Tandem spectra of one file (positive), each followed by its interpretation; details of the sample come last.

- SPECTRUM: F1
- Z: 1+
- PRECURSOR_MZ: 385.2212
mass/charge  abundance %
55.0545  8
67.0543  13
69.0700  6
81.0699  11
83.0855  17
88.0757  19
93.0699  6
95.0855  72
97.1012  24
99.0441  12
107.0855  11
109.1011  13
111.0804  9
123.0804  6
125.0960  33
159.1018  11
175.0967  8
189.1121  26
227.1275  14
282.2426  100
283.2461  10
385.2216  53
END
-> Ion formula probably C20H33O7+. Another ion of the same compound would help confirm this. Confidence 0.74. RT 4.8 min.
Peak formulas, by exact mass: 385.2216 precursor; 227.1275 C12H19O4+; 189.1121 C9H17O4+; 175.0967 C8H15O4+; 159.1018 C8H15O3+; 125.0960 C8H13O+; 123.0804 C8H11O+; 111.0804 C7H11O+; 109.1011 C8H13+; 107.0855 C8H11+; 99.0441 C5H7O2+; 97.1012 C7H13+; 95.0855 C7H11+; 93.0699 C7H9+; 83.0855 C6H11+; 81.0699 C6H9+; 69.0700 C5H9+; 67.0543 C5H7+; 55.0545 C4H7+

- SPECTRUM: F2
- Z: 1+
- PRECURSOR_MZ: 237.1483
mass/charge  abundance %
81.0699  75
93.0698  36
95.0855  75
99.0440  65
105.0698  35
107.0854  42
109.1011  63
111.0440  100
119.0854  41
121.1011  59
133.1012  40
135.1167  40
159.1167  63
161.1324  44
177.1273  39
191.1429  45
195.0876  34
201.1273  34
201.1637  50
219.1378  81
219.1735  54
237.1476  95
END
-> Likely formula C14H20O3 ([M+H]+, ion C14H21O3+). A better scan would help confirm this. Confidence 0.87. RT 4.8 min.
Peak formulas, by exact mass: 237.1476 precursor; 219.1378 C14H19O2+ (loss of H2O); 201.1273 C14H17O+ (loss of 2 H2O); 191.1429 C13H19O+ (loss of CH2O2); 177.1273 C12H17O+ (loss of C2H4O2); 161.1324 C12H17+ (loss of C2H4O3); 159.1167 C12H15+ (loss of C2H6O3); 135.1167 C10H15+; 133.1012 C10H13+; 121.1011 C9H13+; 119.0854 C9H11+; 111.0440 C6H7O2+; 109.1011 C8H13+; 107.0854 C8H11+; 105.0698 C8H9+; 99.0440 C5H7O2+; 95.0855 C7H11+; 93.0698 C7H9+; 81.0699 C6H9+

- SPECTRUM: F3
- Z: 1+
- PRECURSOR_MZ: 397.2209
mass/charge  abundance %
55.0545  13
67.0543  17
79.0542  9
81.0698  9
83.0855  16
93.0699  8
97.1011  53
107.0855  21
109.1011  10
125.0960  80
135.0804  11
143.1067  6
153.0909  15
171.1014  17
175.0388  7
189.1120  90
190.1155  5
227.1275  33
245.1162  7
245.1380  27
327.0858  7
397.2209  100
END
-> Tentative formulas, best first: C21H33O7+ (score 0.82, explains 94%). Under C21H33O7+: fragments: 245.1380 C12H21O5+, 227.1275 C12H19O4+, 189.1120 C9H17O4+, 175.0388 C10H7O3+, 171.1014 C9H15O3+, 153.0909 C9H13O2+, 143.1067 C8H15O2+, 135.0804 C9H11O+, 125.0960 C8H13O+, 109.1011 C8H13+, 107.0855 C8H11+, 97.1011 C7H13+, 93.0699 C7H9+, 83.0855 C6H11+, 81.0698 C6H9+, 79.0542 C6H7+, 67.0543 C5H7+, 55.0545 C4H7+. RT 4.8 min.

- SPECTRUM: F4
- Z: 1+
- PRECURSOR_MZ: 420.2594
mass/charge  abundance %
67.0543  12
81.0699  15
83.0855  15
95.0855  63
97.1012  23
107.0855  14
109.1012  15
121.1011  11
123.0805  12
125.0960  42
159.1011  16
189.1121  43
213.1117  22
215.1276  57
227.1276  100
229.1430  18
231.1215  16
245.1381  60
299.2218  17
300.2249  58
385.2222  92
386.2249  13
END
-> Ion formula probably C20H38NO8+. RT 4.8 min.
Peak formulas, by exact mass: 385.2222 C20H33O7+ (loss of H2O + NH3); 299.2218 C17H31O4+; 245.1381 C12H21O5+; 229.1430 C12H21O4+; 227.1276 C12H19O4+; 215.1276 C11H19O4+; 213.1117 C11H17O4+; 189.1121 C9H17O4+; 159.1011 C8H15O3+; 125.0960 C8H13O+; 123.0805 C8H11O+; 121.1011 C9H13+; 109.1012 C8H13+; 107.0855 C8H11+; 97.1012 C7H13+; 95.0855 C7H11+; 83.0855 C6H11+; 81.0699 C6H9+; 67.0543 C5H7+

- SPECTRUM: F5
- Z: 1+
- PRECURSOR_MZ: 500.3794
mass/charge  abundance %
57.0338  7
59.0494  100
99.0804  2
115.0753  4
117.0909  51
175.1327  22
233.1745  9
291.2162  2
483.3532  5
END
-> [M+NH4]+ of C24H50O9, probably PPG (8), CC(O)COC(C)COC(C)COC(C)COC(C)COC(C)COC(C)COC(C)CO. Likely class: Organooxygen compounds. Confidence 0.72. RT 4.8 min.
Candidates for C24H50O9 [M+NH4]+, with the chance of each: PPG (8), CC(O)COC(C)COC(C)COC(C)COC(C)COC(C)COC(C)COC(C)CO (72%); CC(O)COC(C)COC(C)COC(C)COCC(C)OCC(C)OCC(C)OCC(C)O (6%); none of these (22%)
Peak formulas, by exact mass: 483.3532 C24H51O9+ (loss of NH3); 233.1745 C12H25O4+; 175.1327 C9H19O3+; 117.0909 C6H13O2+; 59.0494 C3H7O+; 57.0338 C3H5O+

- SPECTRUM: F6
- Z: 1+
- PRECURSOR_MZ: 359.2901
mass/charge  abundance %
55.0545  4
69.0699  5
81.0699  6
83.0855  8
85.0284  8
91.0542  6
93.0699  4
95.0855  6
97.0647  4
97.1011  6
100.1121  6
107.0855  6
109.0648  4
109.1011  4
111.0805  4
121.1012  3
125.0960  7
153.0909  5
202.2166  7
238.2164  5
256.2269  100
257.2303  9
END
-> Likely formula C19H38N2O4 ([M+H]+, ion C19H39N2O4+). A better scan would help confirm this. Confidence 0.87. RT 4.9 min.
Peak formulas, by exact mass: 256.2269 C15H30NO2+; 238.2164 C15H28NO+; 202.2166 C12H28NO+; 153.0909 C9H13O2+; 125.0960 C8H13O+; 107.0855 C8H11+; 100.1121 C6H14N+; 97.1011 C7H13+; 95.0855 C7H11+; 91.0542 C7H7+; 85.0284 C4H5O2+; 83.0855 C6H11+; 81.0699 C6H9+; 69.0699 C5H9+

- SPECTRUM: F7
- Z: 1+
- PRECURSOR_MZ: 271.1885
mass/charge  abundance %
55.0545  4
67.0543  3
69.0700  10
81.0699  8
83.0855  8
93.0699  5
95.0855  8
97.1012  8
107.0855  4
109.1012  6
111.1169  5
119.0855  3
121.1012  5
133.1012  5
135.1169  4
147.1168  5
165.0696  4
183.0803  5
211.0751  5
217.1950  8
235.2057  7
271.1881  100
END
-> Likely formula C13H28O4 ([M+Na]+, ion C13H28NaO4+). Another ion of the same compound would help confirm this. Confidence 0.78. RT 4.9 min.
Peak formulas, by exact mass: 271.1881 precursor; 147.1168 C11H15+; 135.1169 C10H15+; 133.1012 C10H13+; 121.1012 C9H13+; 119.0855 C9H11+; 111.1169 C8H15+; 109.1012 C8H13+; 107.0855 C8H11+; 97.1012 C7H13+; 95.0855 C7H11+; 93.0699 C7H9+; 83.0855 C6H11+; 81.0699 C6H9+; 69.0700 C5H9+; 67.0543 C5H7+; 55.0545 C4H7+

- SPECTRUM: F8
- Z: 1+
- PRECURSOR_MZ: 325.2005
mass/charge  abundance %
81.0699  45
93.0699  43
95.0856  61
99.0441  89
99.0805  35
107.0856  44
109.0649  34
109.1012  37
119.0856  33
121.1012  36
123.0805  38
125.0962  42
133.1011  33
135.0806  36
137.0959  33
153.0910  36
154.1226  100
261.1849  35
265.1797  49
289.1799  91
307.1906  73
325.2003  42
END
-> The ion is C18H29O5+. Confidence 1.00. RT 4.9 min.
Peak formulas, by exact mass: 325.2003 precursor; 307.1906 C18H27O4+ (loss of H2O); 289.1799 C18H25O3+ (loss of 2 H2O); 265.1797 C16H25O3+ (loss of C2H4O2); 261.1849 C17H25O2+ (loss of CH2O2 + H2O); 153.0910 C9H13O2+; 137.0959 C9H13O+; 135.0806 C9H11O+; 133.1011 C10H13+; 125.0962 C8H13O+; 123.0805 C8H11O+; 121.1012 C9H13+; 119.0856 C9H11+; 109.1012 C8H13+; 109.0649 C7H9O+; 107.0856 C8H11+; 99.0805 C6H11O+; 99.0441 C5H7O2+; 95.0856 C7H11+; 93.0699 C7H9+; 81.0699 C6H9+

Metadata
Source given for the study: built environment
MS platform: Q Exactive
Preparation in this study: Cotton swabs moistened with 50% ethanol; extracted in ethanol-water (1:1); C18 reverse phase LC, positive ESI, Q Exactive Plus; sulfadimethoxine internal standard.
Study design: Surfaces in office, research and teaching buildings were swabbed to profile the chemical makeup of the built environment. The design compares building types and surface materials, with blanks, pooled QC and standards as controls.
Setting: teaching building
Method: C18 positive ESI Q Exactive Plus
Extract: 50% ethanol
Surface location: Male Statue
Material: wood surface swab
Data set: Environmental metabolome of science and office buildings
Tags: built environment
